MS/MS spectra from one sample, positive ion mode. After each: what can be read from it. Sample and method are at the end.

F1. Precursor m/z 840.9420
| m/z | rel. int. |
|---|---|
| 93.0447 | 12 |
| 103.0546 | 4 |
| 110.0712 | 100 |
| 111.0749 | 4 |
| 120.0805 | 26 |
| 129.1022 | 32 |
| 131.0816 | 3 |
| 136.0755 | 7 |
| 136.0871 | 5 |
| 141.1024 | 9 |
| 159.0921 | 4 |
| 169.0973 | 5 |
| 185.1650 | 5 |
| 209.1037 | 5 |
No confident match or formula. The spectrum may be mixed. RT 16.2 min. Energy setting: 50.

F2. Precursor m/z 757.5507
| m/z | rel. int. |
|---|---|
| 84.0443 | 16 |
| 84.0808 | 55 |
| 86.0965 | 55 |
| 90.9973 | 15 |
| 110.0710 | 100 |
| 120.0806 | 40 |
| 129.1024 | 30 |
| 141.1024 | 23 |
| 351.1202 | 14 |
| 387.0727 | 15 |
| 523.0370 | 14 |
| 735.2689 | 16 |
Unknown. The spectrum may be mixed. RT 16.1 min. Energy setting: 50.

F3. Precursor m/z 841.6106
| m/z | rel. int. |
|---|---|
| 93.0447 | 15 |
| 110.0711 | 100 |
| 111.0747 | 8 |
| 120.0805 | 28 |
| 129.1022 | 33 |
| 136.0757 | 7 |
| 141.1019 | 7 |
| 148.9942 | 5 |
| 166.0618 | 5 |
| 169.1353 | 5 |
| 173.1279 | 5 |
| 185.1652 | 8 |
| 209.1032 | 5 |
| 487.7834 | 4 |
No annotation. The spectrum may be mixed. RT 15.6 min. Energy setting: 50.

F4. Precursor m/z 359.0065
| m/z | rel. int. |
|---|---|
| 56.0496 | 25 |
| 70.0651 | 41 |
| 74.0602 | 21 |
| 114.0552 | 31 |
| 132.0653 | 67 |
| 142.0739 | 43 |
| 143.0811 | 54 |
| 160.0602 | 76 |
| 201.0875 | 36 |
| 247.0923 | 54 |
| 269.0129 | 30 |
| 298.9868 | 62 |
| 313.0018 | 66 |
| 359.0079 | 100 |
Neutral losses: CH2O2 to 313.0018, C2H4O2 to 298.9868. RT 15.2 min. Energy setting: 50.

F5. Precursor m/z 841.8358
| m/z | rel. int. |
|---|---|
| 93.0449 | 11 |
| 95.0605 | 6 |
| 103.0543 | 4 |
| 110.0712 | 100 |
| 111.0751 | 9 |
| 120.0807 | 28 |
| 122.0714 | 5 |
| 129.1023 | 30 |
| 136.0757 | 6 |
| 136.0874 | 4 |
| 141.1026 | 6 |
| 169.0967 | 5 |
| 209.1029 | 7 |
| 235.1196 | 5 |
Unassigned. The spectrum may be mixed. RT 16.4 min. Energy setting: 50.

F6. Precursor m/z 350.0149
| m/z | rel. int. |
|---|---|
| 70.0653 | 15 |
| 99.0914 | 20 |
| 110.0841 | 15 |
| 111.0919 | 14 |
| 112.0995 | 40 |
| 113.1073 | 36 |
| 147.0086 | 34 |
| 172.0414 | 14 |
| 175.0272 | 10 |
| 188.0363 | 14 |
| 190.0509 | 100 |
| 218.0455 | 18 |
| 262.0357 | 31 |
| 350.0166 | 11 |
Unassigned. RT 15.0 min. Energy setting: 50.

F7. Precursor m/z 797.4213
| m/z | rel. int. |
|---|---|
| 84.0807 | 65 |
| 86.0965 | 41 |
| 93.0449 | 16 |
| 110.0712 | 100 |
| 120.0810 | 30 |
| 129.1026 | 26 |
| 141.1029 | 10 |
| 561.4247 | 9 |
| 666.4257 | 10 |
No confident match or formula. The spectrum may be mixed. RT 15.4 min. Energy setting: 50.

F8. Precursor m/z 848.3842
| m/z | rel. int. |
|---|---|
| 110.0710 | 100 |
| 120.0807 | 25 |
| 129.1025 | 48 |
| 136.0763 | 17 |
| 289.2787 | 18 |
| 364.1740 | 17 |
Not annotated. RT 16.8 min. Energy setting: 50.

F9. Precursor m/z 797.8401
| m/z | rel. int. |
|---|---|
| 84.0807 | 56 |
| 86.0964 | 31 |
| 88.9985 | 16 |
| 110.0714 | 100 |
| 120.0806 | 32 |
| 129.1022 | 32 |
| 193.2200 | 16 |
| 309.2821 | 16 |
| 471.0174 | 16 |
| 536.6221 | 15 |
Not annotated. The spectrum may be mixed. RT 16.1 min. Energy setting: 50.

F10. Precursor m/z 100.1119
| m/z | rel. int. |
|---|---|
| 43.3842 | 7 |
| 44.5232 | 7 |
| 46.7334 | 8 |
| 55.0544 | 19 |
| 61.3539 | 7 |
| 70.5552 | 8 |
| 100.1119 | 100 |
Composition C6H14N+; not identified further. A better scan would help confirm this. RT 16.6 min. Energy setting: 50.

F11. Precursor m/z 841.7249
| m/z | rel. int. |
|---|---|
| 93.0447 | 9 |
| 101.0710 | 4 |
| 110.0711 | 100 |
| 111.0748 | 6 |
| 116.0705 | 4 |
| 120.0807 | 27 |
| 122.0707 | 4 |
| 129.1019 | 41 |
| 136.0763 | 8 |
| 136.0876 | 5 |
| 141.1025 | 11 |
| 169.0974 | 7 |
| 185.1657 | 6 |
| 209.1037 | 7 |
Unknown. The spectrum may be mixed. RT 15.7 min. Energy setting: 50.

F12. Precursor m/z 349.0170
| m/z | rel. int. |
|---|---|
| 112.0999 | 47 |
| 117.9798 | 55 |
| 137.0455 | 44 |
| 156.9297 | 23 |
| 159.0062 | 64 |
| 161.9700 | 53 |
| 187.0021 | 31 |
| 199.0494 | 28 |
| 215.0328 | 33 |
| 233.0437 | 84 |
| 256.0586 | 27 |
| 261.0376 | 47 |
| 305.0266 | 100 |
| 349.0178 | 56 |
Neutral losses: CO2 to 305.0266. RT 15.1 min. Energy setting: 50.

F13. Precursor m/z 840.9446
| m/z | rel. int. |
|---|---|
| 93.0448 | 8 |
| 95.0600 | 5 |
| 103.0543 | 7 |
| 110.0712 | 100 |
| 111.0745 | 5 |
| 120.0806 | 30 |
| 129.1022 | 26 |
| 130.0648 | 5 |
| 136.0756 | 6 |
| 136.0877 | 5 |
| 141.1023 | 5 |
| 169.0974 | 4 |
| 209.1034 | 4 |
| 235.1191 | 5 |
Unassigned. The spectrum may be mixed. RT 16.8 min. Energy setting: 50.

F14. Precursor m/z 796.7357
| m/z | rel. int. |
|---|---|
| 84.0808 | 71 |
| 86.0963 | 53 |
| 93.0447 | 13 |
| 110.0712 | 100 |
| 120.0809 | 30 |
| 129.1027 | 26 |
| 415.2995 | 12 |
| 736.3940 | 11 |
Not annotated. RT 16.7 min. Energy setting: 50.

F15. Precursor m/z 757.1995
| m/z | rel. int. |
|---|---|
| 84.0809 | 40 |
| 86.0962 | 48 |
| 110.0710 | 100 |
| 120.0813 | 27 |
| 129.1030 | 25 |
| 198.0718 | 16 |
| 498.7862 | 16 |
Unassigned. The spectrum may be mixed. RT 15.5 min. Energy setting: 50.

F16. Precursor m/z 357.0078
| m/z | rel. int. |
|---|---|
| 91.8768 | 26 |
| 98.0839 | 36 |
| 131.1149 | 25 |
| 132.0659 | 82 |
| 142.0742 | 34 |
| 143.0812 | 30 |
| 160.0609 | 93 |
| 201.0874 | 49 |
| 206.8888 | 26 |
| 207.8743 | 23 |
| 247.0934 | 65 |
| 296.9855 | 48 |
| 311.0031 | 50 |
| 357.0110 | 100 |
Neutral losses: CH2O2 to 311.0031. RT 15.1 min. Energy setting: 50.

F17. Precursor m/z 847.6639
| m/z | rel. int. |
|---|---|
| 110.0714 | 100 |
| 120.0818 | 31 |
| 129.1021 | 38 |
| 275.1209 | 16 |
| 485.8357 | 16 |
Not annotated. The spectrum may be mixed. RT 16.4 min. Energy setting: 50.

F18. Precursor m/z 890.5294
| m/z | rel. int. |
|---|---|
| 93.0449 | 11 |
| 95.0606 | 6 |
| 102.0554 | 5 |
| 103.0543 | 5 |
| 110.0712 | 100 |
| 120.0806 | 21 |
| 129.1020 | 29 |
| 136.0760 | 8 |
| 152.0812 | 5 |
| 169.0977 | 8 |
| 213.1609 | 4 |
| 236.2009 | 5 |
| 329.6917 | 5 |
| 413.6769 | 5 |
C46H69N10O8+; most likely C46H68N10O8 as [M+H]+. No structure assigned. What was isolated is the M+1 isotope of that ion. Confidence 0.71. The spectrum may be mixed. RT 16.7 min. Energy setting: 50.

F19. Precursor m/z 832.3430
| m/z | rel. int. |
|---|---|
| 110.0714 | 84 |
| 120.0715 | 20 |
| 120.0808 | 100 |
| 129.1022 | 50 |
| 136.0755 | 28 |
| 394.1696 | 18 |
Not annotated. The spectrum may be mixed. RT 16.0 min. Energy setting: 50.

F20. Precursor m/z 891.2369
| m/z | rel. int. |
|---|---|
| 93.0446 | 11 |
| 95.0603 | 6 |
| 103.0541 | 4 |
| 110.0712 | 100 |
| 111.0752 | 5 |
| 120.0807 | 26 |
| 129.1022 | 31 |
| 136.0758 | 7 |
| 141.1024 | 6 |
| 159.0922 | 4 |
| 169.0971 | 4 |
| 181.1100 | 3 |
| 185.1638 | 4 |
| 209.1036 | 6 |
Unassigned. The spectrum may be mixed. RT 17.2 min. Energy setting: 50.

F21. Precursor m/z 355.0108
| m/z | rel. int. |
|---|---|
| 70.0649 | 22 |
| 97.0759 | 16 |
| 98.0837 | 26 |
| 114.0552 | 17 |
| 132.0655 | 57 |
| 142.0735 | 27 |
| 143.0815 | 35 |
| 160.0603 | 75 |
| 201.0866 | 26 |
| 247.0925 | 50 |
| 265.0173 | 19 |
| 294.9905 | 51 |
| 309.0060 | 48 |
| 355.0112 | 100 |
Neutral losses: CH2O2 to 309.0060, C2H4O2 to 294.9905. RT 15.2 min. Energy setting: 50.

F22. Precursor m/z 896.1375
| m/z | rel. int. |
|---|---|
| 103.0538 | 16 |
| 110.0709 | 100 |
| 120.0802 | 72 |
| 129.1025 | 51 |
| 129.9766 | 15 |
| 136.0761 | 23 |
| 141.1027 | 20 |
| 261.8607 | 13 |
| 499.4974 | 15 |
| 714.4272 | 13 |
No confident match or formula. The spectrum may be mixed. RT 16.0 min. Energy setting: 50.

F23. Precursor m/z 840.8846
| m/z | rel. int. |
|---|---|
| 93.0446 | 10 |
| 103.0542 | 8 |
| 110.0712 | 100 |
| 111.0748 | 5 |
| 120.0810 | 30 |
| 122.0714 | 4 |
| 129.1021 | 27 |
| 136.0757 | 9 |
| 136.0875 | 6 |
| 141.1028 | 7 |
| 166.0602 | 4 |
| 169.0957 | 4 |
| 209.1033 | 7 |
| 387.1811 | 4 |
No annotation. The spectrum may be mixed. RT 16.0 min. Energy setting: 50.

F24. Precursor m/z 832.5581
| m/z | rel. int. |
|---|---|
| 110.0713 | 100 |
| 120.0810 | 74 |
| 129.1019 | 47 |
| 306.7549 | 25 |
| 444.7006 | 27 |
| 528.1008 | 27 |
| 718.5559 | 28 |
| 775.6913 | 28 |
Unassigned. The spectrum may be mixed. RT 16.0 min. Energy setting: 50.

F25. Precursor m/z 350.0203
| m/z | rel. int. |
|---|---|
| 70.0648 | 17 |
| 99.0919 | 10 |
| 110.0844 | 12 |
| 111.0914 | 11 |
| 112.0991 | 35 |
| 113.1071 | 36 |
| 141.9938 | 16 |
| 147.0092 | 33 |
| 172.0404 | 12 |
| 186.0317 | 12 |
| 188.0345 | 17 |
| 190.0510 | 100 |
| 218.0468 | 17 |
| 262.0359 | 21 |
No annotation. The spectrum may be mixed. RT 15.1 min. Energy setting: 50.

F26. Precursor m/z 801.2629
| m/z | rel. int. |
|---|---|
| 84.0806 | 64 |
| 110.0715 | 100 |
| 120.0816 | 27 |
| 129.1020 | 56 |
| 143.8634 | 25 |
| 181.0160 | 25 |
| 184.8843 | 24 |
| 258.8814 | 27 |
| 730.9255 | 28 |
No annotation. The spectrum may be mixed. RT 16.3 min. Energy setting: 50.

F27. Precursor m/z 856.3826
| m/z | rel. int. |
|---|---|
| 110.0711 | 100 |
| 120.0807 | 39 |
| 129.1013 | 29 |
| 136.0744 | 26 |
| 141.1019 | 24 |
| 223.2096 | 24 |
Unknown. The spectrum may be mixed. RT 16.7 min. Energy setting: 50.

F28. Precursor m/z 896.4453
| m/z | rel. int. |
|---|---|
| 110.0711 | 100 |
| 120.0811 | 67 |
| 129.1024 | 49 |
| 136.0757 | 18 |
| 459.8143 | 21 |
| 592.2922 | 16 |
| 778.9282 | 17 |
No confident match or formula. The spectrum may be mixed. RT 15.4 min. Energy setting: 50.

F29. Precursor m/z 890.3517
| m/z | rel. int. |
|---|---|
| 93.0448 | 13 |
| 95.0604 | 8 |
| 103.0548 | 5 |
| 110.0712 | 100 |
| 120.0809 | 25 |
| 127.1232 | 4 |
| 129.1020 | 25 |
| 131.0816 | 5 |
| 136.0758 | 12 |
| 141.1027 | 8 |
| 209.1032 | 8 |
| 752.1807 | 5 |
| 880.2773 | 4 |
No annotation. RT 16.6 min. Energy setting: 50.

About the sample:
Species: Homo sapiens (uninfected)
Acquired on: Thermo Orbitrap Exploris 240
Sample: material: red blood cells; health: uninfected; time: 8 h; treatment: vehicle (DMSO); chromatography: HILIC; Atlantis Premier BEH Z-HILIC (100 x 2.1mm, 1.7um)
Project: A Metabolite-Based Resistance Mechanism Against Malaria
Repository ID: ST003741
